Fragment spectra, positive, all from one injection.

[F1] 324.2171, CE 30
above 50% of base peak: 149.0235 [C8H5O3+] | 15-50%: 205.0864 | 4-15%: 216.0884 / 216.1116
Which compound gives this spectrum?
Tentative composition C18H30NO4+. Likely class: Benzene and substituted derivatives. Retention 2.0 min.

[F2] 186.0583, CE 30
above 50% of base peak: 186.0582 [precursor] | 4-15%: 106.0652 [C7H8N+ (CH4O2S lost)] | below 4%: 93.0574 [C6H7N+•] / 168.0477 [C8H10NOS+ (H2O lost)]
Identity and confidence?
Tentative composition C8H12NO2S+. This spectrum alone may not be enough to confirm it. Retention 2.0 min.

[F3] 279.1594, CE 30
above 50% of base peak: 149.0235 [C8H5O3+]
What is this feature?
C16H23O4+; most likely C16H22O4 as [M+H]+. No structure assigned. Likely class: Benzene and substituted derivatives. Retention 2.1 min.
Possible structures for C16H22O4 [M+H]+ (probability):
- 0.44 Dibutyl phthalate, CCCCOC(=O)c1ccccc1C(=O)OCCCC
- 0.56 none of these

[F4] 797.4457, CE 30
above 50% of base peak: 797.4450 [precursor] | 4-15%: 635.3900 | below 4%: 243.0835 [C9H16NaO6+] / 313.0890 [C12H18NaO8+] / 503.2256 [C25H36NaO9+] / 505.2419 [C25H38NaO9+] / 533.2747 [C29H41O9+] / 535.2888 [C27H44NaO9+] / 579.3685 [C36H51O6+] / 617.2917
Best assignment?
C43H66NaO12+; most likely C43H66O12 as [M+Na]+. No structure assigned. Retention 2.1 min.
Possible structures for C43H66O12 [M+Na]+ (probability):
- 0.46 arabidopside A, CCC=CCC1C(=O)C=CC1CCCCCCCC(=O)OCC(COC1OC(CO)C(O)C(O)C1O)OC(=O)CCCCCC1C=CC(=O)C1CC=CCC
- 0.03 CCC=CCC1C(=O)C=CC1CCCCCCCC(=O)OC(COC(=O)CCCCCC1C=CC(=O)C1CC=CCC)COC1OC(CO)C(O)C(O)C1O (in silico)
- 0.51 none of these

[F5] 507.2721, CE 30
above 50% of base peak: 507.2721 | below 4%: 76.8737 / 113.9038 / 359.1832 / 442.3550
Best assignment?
Tentative composition C29H40NaO6+. A better scan would help confirm this. Retention 2.1 min.

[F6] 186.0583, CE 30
above 50% of base peak: 186.0582 [precursor] | 4-15%: 106.0652 [C7H8N+ (CH4O2S lost)] | below 4%: 93.0574 [C6H7N+•] / 168.0477 [C8H10NOS+ (H2O lost)]
Annotation?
Tentative composition C8H12NO2S+. This spectrum alone may not be enough to confirm it. Retention 2.1 min.

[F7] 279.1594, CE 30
above 50% of base peak: 149.0235 [C8H5O3+]
Best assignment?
C16H23O4+; most likely C16H22O4 as [M+H]+. No structure assigned. Likely class: Benzene and substituted derivatives. Retention 2.1 min.
Possible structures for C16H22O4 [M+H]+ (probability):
- 0.44 Dibutyl phthalate, CCCCOC(=O)c1ccccc1C(=O)OCCCC
- 0.05 Octyl hydrogen phthalate, CCCCCCCCOC(=O)c1ccccc1C(=O)O
- 0.04 Diisobutyl phthalate, CC(C)COC(=O)c1ccccc1C(=O)OCC(C)C
- 0.47 none of these

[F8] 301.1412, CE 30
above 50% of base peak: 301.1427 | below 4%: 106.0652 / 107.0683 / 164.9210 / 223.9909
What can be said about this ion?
The ion is C16H22NaO4+. A better scan would help confirm this. Retention 2.1 min.

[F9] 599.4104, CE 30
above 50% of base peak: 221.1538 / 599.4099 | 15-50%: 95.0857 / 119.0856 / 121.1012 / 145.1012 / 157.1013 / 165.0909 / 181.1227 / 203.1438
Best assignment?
Low-mass fragments fit 157.1013 C12H13+, 145.1012 C11H13+, 119.0856 C9H11+, 95.0857 C7H11+. No formula scored well. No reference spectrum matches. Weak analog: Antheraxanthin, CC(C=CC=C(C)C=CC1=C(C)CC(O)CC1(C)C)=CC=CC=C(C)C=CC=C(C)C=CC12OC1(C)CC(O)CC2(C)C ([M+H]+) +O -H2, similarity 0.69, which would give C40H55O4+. Retention 2.1 min.

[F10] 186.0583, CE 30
above 50% of base peak: 186.0583 [precursor] | 4-15%: 106.0653 [C7H8N+ (CH4O2S lost)] | below 4%: 93.0575 [C6H7N+•] / 168.0477 [C8H10NOS+ (H2O lost)]
What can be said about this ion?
Tentative composition C8H12NO2S+. This spectrum alone may not be enough to confirm it. Retention 2.1 min.

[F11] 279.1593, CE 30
above 50% of base peak: 149.0235 [C8H5O3+]
Which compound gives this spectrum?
C16H23O4+; most likely C16H22O4 as [M+H]+. No structure assigned. Likely class: Benzene and substituted derivatives. Retention 2.1 min.
Possible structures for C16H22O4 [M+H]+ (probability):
- 0.44 Dibutyl phthalate, CCCCOC(=O)c1ccccc1C(=O)OCCCC
- 0.05 Octyl hydrogen phthalate, CCCCCCCCOC(=O)c1ccccc1C(=O)O
- 0.05 Diisobutyl phthalate, CC(C)COC(=O)c1ccccc1C(=O)OCC(C)C
- 0.46 none of these

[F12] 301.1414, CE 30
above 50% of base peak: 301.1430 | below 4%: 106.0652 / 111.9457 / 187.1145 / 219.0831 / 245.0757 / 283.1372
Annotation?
The ion is C16H22NaO4+. A better scan would help confirm this. Retention 2.1 min.

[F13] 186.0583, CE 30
above 50% of base peak: 186.0583 [precursor] | 4-15%: 106.0652 [C7H8N+ (CH4O2S lost)] | below 4%: 93.0573 [C6H7N+•] / 168.0477 [C8H10NOS+ (H2O lost)]
What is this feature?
Tentative composition C8H12NO2S+. This spectrum alone may not be enough to confirm it. Retention 2.2 min.

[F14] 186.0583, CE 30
above 50% of base peak: 186.0582 [precursor] | 4-15%: 106.0652 [C7H8N+ (CH4O2S lost)] | below 4%: 93.0574 [C6H7N+•] / 168.0480 [C8H10NOS+ (H2O lost)]
What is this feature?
Tentative composition C8H12NO2S+. This spectrum alone may not be enough to confirm it. Retention 2.2 min.

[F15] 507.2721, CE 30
above 50% of base peak: 507.2722 [precursor] | below 4%: 81.0086 / 177.1844 / 188.2368 / 277.3181 / 304.2013 / 359.1844 [C19H28NaO5+] / 416.1268
What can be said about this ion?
The ion is C29H40NaO6+. A better scan would help confirm this. Retention 2.2 min.
Possible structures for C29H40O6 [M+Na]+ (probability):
- 0.23 CCCc1ccc(C2OC(C(O)CO)C3OC(c4ccc(CCC)cc4)OC(CCC)C3O2)cc1
- 0.77 none of these

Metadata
Sample origin: Arabidopsis thaliana
Mass spectrometer: Thermo Q Exactive HF hybrid Orbitrap
Sample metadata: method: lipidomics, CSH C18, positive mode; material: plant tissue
Project: Arabidopsis Nit1 knockout metabolomics
